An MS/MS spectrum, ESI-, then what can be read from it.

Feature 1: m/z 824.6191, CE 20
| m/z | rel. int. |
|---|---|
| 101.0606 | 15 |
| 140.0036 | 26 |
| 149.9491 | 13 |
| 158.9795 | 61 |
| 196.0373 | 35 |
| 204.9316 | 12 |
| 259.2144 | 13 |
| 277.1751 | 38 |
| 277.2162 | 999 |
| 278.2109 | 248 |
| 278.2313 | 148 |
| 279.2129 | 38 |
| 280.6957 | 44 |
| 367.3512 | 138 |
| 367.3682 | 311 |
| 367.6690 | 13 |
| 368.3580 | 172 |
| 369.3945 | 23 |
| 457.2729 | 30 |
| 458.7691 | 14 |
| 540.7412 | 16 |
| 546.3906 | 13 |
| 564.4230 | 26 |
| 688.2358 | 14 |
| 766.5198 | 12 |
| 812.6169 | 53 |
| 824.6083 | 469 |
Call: Probably PE 42:3, C47H88NO8P, as [M-H]-. A better scan would help confirm this. Observed at 5.8 min.
Peak formulas, by exact mass: 277.2162 C18H29O2-

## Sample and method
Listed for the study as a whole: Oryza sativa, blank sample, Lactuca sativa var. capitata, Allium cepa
Instrument: Waters Xevo G2 Q-Tof
This injection: tissue: leaf, stem; growth med: soil (promix and vermiculite); organism: Cucumis melo; cultivar: Samuki shirouri
Project: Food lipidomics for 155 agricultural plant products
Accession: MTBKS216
